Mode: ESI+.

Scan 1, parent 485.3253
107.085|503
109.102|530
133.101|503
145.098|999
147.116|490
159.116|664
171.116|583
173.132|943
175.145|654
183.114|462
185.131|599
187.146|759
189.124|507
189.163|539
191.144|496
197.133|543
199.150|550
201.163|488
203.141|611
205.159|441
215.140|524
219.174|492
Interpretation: Tentative composition C30H45O5+. Eluted at 382 s.
Peaks: 219.174 C15H23O+; 205.159 C14H21O+; 201.163 C15H21+; 197.133 C15H17+; 189.163 C14H21+; 185.131 C14H17+; 173.132 C13H17+; 171.116 C13H15+; 159.116 C12H15+; 147.116 C11H15+; 133.101 C10H13+; 109.102 C8H13+; 107.085 C8H11+

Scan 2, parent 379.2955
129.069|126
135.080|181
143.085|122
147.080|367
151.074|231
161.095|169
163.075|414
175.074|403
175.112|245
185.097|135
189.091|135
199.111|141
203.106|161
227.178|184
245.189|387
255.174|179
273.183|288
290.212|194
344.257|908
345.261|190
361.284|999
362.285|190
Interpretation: Tentative composition C22H39N2O3+. Eluted at 383 s.
Peaks: 361.284 C22H37N2O2+ loss of H2O; 344.257 C22H34NO2+ loss of H2O + NH3; 290.212 C18H28NO2+ loss of C4H11NO; 245.189 C17H25O+; 203.106 C13H15O2+; 199.111 C14H15O+; 189.091 C12H13O2+; 185.097 C13H13O+; 175.112 C12H15O+; 175.074 C11H11O2+; 163.075 C10H11O2+; 151.074 C9H11O2+; 147.080 C10H11O+; 143.085 C11H11+; 135.080 C9H11O+; 129.069 C10H9+

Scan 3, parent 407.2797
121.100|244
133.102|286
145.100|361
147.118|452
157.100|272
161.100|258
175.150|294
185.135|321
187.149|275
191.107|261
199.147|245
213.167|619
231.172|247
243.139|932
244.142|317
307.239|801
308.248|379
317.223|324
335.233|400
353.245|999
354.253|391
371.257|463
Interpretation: Ion formula C24H39O5+; adduct and structure open. This scan alone may not settle the call. Some main peaks are unassigned, so the spectrum may be mixed. Eluted at 384 s.

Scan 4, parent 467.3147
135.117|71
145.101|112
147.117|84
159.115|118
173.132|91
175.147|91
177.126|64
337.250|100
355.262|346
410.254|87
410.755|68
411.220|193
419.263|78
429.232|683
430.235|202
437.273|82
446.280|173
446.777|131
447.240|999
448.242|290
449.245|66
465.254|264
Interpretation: Ion formula C30H43O4+; adduct and structure open. Possibly formed in the source. Some main peaks are unassigned, so the spectrum may be mixed. Eluted at 385 s.

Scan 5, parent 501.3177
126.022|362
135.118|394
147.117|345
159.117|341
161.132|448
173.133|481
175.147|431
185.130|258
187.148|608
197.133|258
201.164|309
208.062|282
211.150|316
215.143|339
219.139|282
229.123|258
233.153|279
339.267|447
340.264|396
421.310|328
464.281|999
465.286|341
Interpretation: Tentative composition C30H45O6+. This spectrum alone may not be enough to confirm it. Eluted at 389 s.
Peaks: 421.310 C29H41O2+ loss of CH4O4; 339.267 C24H35O+; 233.153 C15H21O2+; 229.123 C15H17O2+; 219.139 C14H19O2+; 215.143 C15H19O+; 201.164 C15H21+; 197.133 C15H17+; 187.148 C14H19+; 175.147 C13H19+; 173.133 C13H17+; 161.132 C12H17+; 159.117 C12H15+; 147.117 C11H15+; 135.118 C10H15+

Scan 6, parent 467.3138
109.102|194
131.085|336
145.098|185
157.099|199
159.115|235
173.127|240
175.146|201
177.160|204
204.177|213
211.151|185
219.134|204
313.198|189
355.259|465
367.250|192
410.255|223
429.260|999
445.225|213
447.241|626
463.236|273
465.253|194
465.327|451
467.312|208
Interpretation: By mass alone: 131.085 C10H11+, 109.102 C8H13+. No confident formula. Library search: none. Eluted at 393 s.

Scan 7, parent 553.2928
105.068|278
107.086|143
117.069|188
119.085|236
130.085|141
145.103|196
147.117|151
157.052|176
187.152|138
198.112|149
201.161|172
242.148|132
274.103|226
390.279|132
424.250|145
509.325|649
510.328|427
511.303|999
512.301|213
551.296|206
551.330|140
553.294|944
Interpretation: Mass differences fit C5H7NO3 to 424.250. By mass alone: 147.117 C11H15+, 117.069 C9H9+, 107.086 C8H11+. No confident formula. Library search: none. Eluted at 397 s.

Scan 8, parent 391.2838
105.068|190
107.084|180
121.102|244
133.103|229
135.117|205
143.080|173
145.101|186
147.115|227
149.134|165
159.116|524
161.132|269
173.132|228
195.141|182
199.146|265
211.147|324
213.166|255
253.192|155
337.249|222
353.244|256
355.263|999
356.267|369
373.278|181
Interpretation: Ion formula C24H39O4+; adduct and structure open. This scan alone may not settle the call. Eluted at 399 s.

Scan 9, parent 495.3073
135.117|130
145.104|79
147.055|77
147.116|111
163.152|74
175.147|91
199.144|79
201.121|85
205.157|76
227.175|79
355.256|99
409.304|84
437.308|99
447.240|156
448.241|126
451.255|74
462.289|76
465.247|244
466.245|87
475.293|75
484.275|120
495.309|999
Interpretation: By mass alone: 135.117 C10H15+. No confident formula. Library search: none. Eluted at 406 s.

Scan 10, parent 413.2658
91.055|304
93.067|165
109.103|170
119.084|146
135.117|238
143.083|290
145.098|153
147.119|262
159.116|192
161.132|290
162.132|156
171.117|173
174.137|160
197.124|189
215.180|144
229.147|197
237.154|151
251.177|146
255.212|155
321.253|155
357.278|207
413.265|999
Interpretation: Tentative composition C24H38NaO4+. Class: Steroids and steroid derivatives. Eluted at 418 s.
Peaks: 413.265 C24H38NaO4+ (precursor); 255.212 C19H27+; 215.180 C16H23+; 171.117 C13H15+; 161.132 C12H17+; 159.116 C12H15+; 135.117 C10H15+; 91.055 C7H7+
Structure candidates for C24H38O4 [M+Na]+, most likely first: Apocholic acid, CC(CCC(=O)O)C1CCC2=C3CCC4CC(O)CCC4(C)C3CC(O)C21C (11%); none of these (89%)

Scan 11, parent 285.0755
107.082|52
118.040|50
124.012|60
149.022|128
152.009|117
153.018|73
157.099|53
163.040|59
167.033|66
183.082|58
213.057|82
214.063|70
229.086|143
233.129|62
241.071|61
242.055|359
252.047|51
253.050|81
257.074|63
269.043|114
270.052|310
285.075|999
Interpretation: Ion formula C16H13O5+; adduct and structure open. This scan alone may not settle the call. Eluted at 419 s.

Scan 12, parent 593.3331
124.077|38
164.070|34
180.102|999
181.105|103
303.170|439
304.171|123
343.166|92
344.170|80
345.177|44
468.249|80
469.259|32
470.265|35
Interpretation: Tentatively Urobilinogen, CCC1=C(C)C(Cc2[nH]c(Cc3[nH]c(CC4NC(=O)C(C)=C4CC)c(C)c3CCC(=O)O)c(CCC(=O)O)c2C)NC1=O (C33H44N4O6, [M+H]+). Class: Tetrapyrroles and derivatives. Eluted at 420 s.
Peaks: 468.249 C26H34N3O5+; 345.177 C14H25N4O6+; 343.166 C19H23N2O4+; 303.170 C17H23N2O3+; 180.102 C10H14NO2+
Structure candidates for C33H44N4O6 [M+H]+, most likely first: Urobilinogen, CCC1=C(C)C(Cc2[nH]c(Cc3[nH]c(CC4NC(=O)C(C)=C4CC)c(C)c3CCC(=O)O)c(CCC(=O)O)c2C)NC1=O (64%); CCC1=C(C)C(Cc2[nH]c(Cc3[nH]c(CC4NC(=O)C(CC)=C4C)c(C)c3CCC(=O)O)c(CCC(=O)O)c2C)NC1=O (6%); none of these (30%)

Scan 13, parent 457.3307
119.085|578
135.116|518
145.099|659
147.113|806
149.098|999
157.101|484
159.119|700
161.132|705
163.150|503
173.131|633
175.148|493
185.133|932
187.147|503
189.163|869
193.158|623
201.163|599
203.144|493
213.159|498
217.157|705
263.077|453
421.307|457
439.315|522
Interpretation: Ion formula C29H45O4+; adduct and structure open. Eluted at 422 s.
Peaks: 421.307 C29H41O2+ loss of 2 H2O; 217.157 C15H21O+; 203.144 C14H19O+; 201.163 C15H21+; 193.158 C13H21O+; 189.163 C14H21+; 187.147 C14H19+; 185.133 C14H17+; 175.148 C13H19+; 173.131 C13H17+; 161.132 C12H17+; 157.101 C12H13+; 135.116 C10H15+; 119.085 C9H11+
Structure candidates for C29H44O4 [M+H]+, most likely first: CC(C)=CCCC1=C2C(CC3(C)C2CC(O)C2C4(C)CCC(O)C(C)C4CCC23C)OC1=O (23%); none of these (77%)

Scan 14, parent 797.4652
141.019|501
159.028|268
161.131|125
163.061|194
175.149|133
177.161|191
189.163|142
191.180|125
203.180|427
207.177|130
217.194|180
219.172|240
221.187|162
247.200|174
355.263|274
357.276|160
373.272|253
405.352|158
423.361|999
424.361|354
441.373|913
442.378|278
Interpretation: [M+H]+ of C42H68O14; a weak lead is Soyasaponin III, CC1(C)CC(O)C2(C)CCC3(C)C(=CCC4C5(C)CCC(OC6OC(C(=O)O)C(O)C(O)C6OC6OC(CO)C(O)C(O)C6O)C(C)(CO)C5CCC43C)C2C1 or something close to it. Class: Prenol lipids. Eluted at 427 s.
Peaks: 441.373 C30H49O2+; 423.361 C30H47O+; 405.352 C30H45+; 373.272 C24H37O3+; 357.276 C24H37O2+; 355.263 C24H35O2+; 217.194 C16H25+; 203.180 C15H23+; 191.180 C14H23+; 189.163 C14H21+; 175.149 C13H19+; 163.061 C6H11O5+; 159.028 C6H7O5+; 141.019 C6H5O4+
Structure candidates for C42H68O14 [M+H]+, most likely first: Soyasaponin III, CC1(C)CC(O)C2(C)CCC3(C)C(=CCC4C5(C)CCC(OC6OC(C(=O)O)C(O)C(O)C6OC6OC(CO)C(O)C(O)C6O)C(C)(CO)C5CCC43C)C2C1 (67%); CC1(C)CC2C3=CCC4C5(C)CCC(OC6OC(C(=O)O)C(O)C(O)C6OC6OC(CO)C(O)C(O)C6O)C(C)(CO)C5CCC4(C)C3(C)CCC2(C)CC1O (7%); none of these (26%)

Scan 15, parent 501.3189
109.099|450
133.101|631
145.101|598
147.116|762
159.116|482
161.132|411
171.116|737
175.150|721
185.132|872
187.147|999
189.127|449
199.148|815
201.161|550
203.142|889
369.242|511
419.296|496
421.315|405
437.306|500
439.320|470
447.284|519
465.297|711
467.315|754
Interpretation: C30H45O6+; most likely C30H44O6 as [M+H]+. No structure assigned. Eluted at 431 s.
Peaks: 465.297 C30H41O4+ loss of 2 H2O; 439.320 C29H43O3+ loss of CH2O3; 437.306 C29H41O3+ loss of CH2O2 + H2O; 419.296 C29H39O2+ loss of CH6O4; 369.242 C24H33O3+; 203.142 C14H19O+; 199.148 C15H19+; 189.127 C13H17O+; 185.132 C14H17+; 171.116 C13H15+; 161.132 C12H17+; 159.116 C12H15+; 147.116 C11H15+; 145.101 C11H13+; 133.101 C10H13+

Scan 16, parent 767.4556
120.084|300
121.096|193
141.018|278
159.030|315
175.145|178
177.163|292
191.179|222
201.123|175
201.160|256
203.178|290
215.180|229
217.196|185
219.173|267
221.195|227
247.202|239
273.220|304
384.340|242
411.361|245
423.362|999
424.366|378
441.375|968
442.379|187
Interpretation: [M+H]+ of C41H66O13; a weak lead is Soyasaponin IV, CC1(C)CC(O)C2(C)CCC3(C)C(=CCC4C5(C)CCC(OC6OC(C(=O)O)C(O)C(O)C6OC6OCC(O)C(O)C6O)C(C)(CO)C5CCC43C)C2C1 or something close to it. Eluted at 431 s.
Peaks: 441.375 C30H49O2+; 423.362 C30H47O+; 411.361 C29H47O+; 384.340 C27H44O+•; 273.220 C19H29O+; 219.173 C15H23O+; 217.196 C16H25+; 215.180 C16H23+; 203.178 C15H23+; 191.179 C14H23+; 177.163 C13H21+; 141.018 C6H5O4+
Structure candidates for C41H66O13 [M+H]+, most likely first: Soyasaponin IV, CC1(C)CC(O)C2(C)CCC3(C)C(=CCC4C5(C)CCC(OC6OC(C(=O)O)C(O)C(O)C6OC6OCC(O)C(O)C6O)C(C)(CO)C5CCC43C)C2C1 (53%); CC1(C)CC(O)C2(C)CCC3(C)C(=CCC4C5(C)CCC(OC6OC(C(=O)O)C(O)C(O)C6OC6OC(CO)C(O)C6O)C(C)(CO)C5CCC43C)C2C1 (5%); none of these (42%)

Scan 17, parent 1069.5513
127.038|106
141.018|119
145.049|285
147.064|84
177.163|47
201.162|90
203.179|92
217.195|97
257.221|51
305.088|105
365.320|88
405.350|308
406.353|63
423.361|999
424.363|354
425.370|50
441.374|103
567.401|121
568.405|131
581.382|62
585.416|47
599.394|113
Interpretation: [M+H]+ of C54H84O21; probably Soyasaponin bg, CC1=C(O)C(=O)CC(OC2CC(C)(C)CC3C4=CCC5C6(C)CCC(OC7OC(C(=O)O)C(O)C(O)C7OC7OC(CO)C(O)C(O)C7OC7OC(C)C(O)C(O)C7O)C(C)(CO)C6CCC5(C)C4(C)CCC23C)O1 or a near isomer. Eluted at 436 s.
Peaks: 599.394 C36H55O7+; 441.374 C30H49O2+; 423.361 C30H47O+; 405.350 C30H45+; 365.320 C27H41+; 305.088 C12H17O9+; 217.195 C16H25+; 203.179 C15H23+; 177.163 C13H21+; 147.064 C6H11O4+; 145.049 C6H9O4+; 141.018 C6H5O4+; 127.038 C6H7O3+
Structure candidates for C54H84O21 [M+H]+, most likely first: Soyasaponin bg, CC1=C(O)C(=O)CC(OC2CC(C)(C)CC3C4=CCC5C6(C)CCC(OC7OC(C(=O)O)C(O)C(O)C7OC7OC(CO)C(O)C(O)C7OC7OC(C)C(O)C(O)C7O)C(C)(CO)C6CCC5(C)C4(C)CCC23C)O1 (71%); none of these (29%)

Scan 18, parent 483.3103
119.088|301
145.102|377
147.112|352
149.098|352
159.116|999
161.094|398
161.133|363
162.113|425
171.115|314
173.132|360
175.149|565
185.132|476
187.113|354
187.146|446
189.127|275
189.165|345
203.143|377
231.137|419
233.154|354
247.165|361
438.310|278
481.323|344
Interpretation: Tentative composition C30H43O5+. This ion alone may not settle the call. Eluted at 443 s.
Peaks: 438.310 C29H42O3+•; 233.154 C15H21O2+; 231.137 C15H19O2+; 203.143 C14H19O+; 189.127 C13H17O+; 185.132 C14H17+; 173.132 C13H17+; 161.133 C12H17+; 159.116 C12H15+; 145.102 C11H13+

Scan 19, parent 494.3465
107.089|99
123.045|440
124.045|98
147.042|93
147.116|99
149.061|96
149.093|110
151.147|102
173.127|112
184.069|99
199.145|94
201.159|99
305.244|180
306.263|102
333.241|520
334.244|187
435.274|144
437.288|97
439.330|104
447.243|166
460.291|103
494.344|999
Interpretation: Tentative composition C28H48NO6+. This scan alone may not settle the call. Eluted at 450 s.

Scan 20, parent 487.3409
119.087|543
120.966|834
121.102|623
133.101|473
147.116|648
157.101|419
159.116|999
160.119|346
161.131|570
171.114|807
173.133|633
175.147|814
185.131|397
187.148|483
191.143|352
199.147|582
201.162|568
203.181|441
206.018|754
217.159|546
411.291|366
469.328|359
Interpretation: C30H47O5+; most likely C30H46O5 as [M+H]+. No structure assigned. Eluted at 454 s.
Peaks: 469.328 C30H45O4+ loss of H2O; 411.291 C27H39O3+ loss of C3H8O2; 217.159 C15H21O+; 199.147 C15H19+; 191.143 C13H19O+; 187.148 C14H19+; 185.131 C14H17+; 175.147 C13H19+; 173.133 C13H17+; 159.116 C12H15+; 157.101 C12H13+; 147.116 C11H15+; 133.101 C10H13+; 121.102 C9H13+

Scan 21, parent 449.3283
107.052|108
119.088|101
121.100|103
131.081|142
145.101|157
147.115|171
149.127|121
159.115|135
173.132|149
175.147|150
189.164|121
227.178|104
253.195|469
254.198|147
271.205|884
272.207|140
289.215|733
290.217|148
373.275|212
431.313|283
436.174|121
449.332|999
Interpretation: By mass alone: 173.132 C13H17+, 145.101 C11H13+, 131.081 C5H11N2O2+. No confident formula. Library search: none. Eluted at 461 s.

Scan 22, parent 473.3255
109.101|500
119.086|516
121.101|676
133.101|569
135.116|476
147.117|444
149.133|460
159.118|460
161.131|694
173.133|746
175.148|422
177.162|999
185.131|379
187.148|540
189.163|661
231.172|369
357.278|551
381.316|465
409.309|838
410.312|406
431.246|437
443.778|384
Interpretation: C29H45O5+; most likely C29H44O5 as [M+H]+. No structure assigned. Class: Prenol lipids. Eluted at 472 s.
Peaks: 409.309 C28H41O2+ loss of CH2O2 + H2O; 381.316 C27H41O+ loss of C2H4O4; 357.278 C24H37O2+; 189.163 C14H21+; 187.148 C14H19+; 175.148 C13H19+; 173.133 C13H17+; 149.133 C11H17+; 147.117 C11H15+; 135.116 C10H15+; 133.101 C10H13+; 121.101 C9H13+; 119.086 C9H11+; 109.101 C8H13+

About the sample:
Species: Mus musculus
MS platform: maXis
Preparation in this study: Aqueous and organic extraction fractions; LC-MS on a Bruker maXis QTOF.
Run details: extract: aqueous
Data set: Mouse dataset
